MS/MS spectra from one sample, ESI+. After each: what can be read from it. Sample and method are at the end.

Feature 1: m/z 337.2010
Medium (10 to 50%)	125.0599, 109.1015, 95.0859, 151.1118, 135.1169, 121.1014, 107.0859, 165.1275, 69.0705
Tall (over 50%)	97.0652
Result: Small ions: 165.1275 C11H17O+, 151.1118 C10H15O+, 135.1169 C10H15+, 125.0599 C7H9O2+, 121.1014 C9H13+, 109.1015 C8H13+, 107.0859 C8H11+, 97.0652 C6H9O+, 95.0859 C7H11+, 69.0705 C5H9+. Observed at 287 s.

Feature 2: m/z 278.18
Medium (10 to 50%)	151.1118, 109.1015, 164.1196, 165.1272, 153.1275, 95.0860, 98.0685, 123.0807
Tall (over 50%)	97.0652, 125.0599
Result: No confident match or formula. Observed at 287 s.

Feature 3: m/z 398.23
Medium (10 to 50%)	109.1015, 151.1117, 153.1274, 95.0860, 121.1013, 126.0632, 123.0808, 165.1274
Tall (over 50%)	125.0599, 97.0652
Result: Small ions: 165.1274 C11H17O+, 153.1274 C10H17O+, 151.1117 C10H15O+, 125.0599 C7H9O2+, 123.0808 C8H11O+, 121.1013 C9H13+, 109.1015 C8H13+, 97.0652 C6H9O+, 95.0860 C7H11+. Observed at 287 s.

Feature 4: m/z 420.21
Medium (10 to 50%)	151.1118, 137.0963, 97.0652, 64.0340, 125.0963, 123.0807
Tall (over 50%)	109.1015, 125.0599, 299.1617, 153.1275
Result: Small ions: 153.1275 C10H17O+, 151.1118 C10H15O+, 137.0963 C9H13O+, 125.0963 C8H13O+, 125.0599 C7H9O2+, 123.0807 C8H11O+, 109.1015 C8H13+, 97.0652 C6H9O+. Observed at 287 s.

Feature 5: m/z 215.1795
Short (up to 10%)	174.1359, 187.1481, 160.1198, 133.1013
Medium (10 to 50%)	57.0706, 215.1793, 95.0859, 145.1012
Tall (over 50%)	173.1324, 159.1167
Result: Small ions: 173.1324 C13H17+, 159.1167 C12H15+, 145.1012 C11H13+, 133.1013 C10H13+, 95.0859 C7H11+. Observed at 288 s.

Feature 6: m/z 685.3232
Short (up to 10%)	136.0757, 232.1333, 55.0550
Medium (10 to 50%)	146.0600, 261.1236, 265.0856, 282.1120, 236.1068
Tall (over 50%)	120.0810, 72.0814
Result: Small ions: 146.0600 C9H8NO+, 136.0757 C8H10NO+, 120.0810 C8H10N+, 72.0814 C4H10N+. Possible markers: 120.0810 (phenylalanine immonium). Observed at 293 s.

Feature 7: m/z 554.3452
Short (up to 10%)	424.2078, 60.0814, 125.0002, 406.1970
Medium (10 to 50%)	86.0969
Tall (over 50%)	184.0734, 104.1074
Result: Small ions: 104.1074 C5H14NO+, 86.0969 C5H12N+, 60.0814 C3H10N+. Possible markers: 104.1074 (choline). Observed at 294 s.

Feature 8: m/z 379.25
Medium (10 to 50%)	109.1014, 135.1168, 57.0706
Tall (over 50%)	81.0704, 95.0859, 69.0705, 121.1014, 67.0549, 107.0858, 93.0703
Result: Small ions: 135.1168 C10H15+, 121.1014 C9H13+, 109.1014 C8H13+, 107.0858 C8H11+, 95.0859 C7H11+, 93.0703 C7H9+, 81.0704 C6H9+, 69.0705 C5H9+, 67.0549 C5H7+. Observed at 295 s.

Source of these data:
Organism: Euphorbiaceae
Mass spectrometer: Q-Exactive Plus
Preparation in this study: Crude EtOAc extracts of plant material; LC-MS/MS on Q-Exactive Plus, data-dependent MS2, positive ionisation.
Extract: ethyl acetate
Setting: New Caledonia
Method: Q-Exactive Plus, ddMS2, positive mode
Material: plant crude extract
Project: New Caledonian Euphorbiaceae part2
MassIVE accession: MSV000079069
